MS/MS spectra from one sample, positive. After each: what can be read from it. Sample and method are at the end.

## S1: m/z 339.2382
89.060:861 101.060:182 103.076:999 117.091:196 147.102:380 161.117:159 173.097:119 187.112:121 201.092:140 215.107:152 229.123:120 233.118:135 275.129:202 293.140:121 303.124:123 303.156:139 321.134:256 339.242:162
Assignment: Low-mass fragments fit 161.117 C8H17O3+, 147.102 C7H15O3+, 117.091 C6H13O2+, 103.076 C5H11O2+, 101.060 C5H9O2+, 89.060 C4H9O2+. Eluted at 5.0 min.

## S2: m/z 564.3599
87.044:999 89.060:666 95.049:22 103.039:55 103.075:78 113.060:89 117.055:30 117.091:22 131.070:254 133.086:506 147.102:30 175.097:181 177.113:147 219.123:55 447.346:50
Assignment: Low-mass fragments fit 133.086 C6H13O3+, 131.070 C6H11O3+, 113.060 C6H9O2+, 103.075 C5H11O2+, 103.039 C4H7O3+, 89.060 C4H9O2+, 87.044 C4H7O2+. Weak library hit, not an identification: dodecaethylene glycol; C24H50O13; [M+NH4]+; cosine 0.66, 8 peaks. Eluted at 5.0 min.

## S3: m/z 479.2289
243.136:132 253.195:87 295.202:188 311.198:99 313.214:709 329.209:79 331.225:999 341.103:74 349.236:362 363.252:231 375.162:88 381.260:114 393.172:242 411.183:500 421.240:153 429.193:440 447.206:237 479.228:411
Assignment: Not annotated. Eluted at 5.0 min.

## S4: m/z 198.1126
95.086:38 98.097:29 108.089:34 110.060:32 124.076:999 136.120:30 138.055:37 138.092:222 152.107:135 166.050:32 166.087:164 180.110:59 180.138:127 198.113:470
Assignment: Low-mass fragments fit 166.087 C9H12NO2+, 152.107 C9H14NO+, 138.092 C8H12NO+, 124.076 C7H10NO+. Eluted at 5.0 min.

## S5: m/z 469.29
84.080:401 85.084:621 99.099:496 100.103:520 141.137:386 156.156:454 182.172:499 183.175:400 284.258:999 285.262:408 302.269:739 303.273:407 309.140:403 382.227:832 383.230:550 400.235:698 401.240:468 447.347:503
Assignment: Unknown. Eluted at 5.0 min.

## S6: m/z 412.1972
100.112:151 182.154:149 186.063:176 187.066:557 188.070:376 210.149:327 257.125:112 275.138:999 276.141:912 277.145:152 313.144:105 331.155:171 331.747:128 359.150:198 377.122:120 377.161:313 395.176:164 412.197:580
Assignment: Low-mass fragments fit 100.112 C6H14N+. Eluted at 5.1 min.

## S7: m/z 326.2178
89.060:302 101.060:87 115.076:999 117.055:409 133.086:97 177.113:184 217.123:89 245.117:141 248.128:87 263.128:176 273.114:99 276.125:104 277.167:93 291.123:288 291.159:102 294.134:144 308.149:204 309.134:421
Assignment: Low-mass fragments fit 133.086 C6H13O3+, 117.055 C5H9O3+, 115.076 C6H11O2+, 101.060 C5H9O2+, 89.060 C4H9O2+. Eluted at 5.1 min.

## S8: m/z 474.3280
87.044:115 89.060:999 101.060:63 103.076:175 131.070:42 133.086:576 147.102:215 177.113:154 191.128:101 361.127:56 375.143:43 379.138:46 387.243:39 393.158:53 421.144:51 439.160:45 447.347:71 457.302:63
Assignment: Low-mass fragments fit 147.102 C7H15O3+, 133.086 C6H13O3+, 103.076 C5H11O2+, 101.060 C5H9O2+, 89.060 C4H9O2+, 87.044 C4H7O2+. Eluted at 5.1 min.

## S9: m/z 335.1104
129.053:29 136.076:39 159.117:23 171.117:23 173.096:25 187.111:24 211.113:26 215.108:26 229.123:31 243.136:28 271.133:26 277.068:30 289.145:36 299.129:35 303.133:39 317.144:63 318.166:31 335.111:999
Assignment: Low-mass fragments fit 171.117 C13H15+, 136.076 C8H10NO+. Eluted at 5.1 min.

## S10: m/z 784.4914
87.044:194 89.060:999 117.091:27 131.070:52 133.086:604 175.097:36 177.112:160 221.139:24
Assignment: Low-mass fragments fit 133.086 C6H13O3+, 131.070 C6H11O3+, 89.060 C4H9O2+, 87.044 C4H7O2+. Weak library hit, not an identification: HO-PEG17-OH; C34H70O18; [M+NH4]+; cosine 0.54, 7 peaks. Eluted at 5.1 min.

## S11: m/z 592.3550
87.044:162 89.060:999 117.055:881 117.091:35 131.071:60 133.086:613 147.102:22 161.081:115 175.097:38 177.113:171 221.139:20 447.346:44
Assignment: Low-mass fragments fit 161.081 C7H13O4+, 133.086 C6H13O3+, 131.071 C6H11O3+, 117.055 C5H9O3+, 89.060 C4H9O2+, 87.044 C4H7O2+. Eluted at 5.1 min.

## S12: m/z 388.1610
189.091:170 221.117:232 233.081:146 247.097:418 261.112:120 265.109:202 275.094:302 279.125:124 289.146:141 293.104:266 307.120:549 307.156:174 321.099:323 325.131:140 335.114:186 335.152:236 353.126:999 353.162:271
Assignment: Not annotated. Eluted at 5.1 min.

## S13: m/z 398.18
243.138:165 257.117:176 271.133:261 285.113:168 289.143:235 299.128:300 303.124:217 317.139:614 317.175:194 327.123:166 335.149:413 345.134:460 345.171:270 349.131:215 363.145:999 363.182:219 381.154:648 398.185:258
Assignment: Not annotated. Eluted at 5.1 min.

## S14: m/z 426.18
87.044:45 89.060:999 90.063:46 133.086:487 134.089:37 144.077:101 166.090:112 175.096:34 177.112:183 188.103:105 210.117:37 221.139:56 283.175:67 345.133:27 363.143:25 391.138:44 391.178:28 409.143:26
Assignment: Low-mass fragments fit 144.077 C5H10N3O2+, 133.086 C6H13O3+, 89.060 C4H9O2+. Eluted at 5.2 min.

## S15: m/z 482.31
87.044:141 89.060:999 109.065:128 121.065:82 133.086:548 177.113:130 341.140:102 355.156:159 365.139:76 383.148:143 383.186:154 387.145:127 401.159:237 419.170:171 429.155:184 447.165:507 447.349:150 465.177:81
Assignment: Low-mass fragments fit 133.086 C6H13O3+, 109.065 C7H9O+, 89.060 C4H9O2+, 87.044 C4H7O2+. Eluted at 5.2 min.

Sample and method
Source given for the study: environmental samples
Acquired on: Q Exactive
This injection: extract: solid-phase extraction (PPL); setting: coral reef, Moorea; material: reef seawater dissolved organic matter (PPL extract)
Title: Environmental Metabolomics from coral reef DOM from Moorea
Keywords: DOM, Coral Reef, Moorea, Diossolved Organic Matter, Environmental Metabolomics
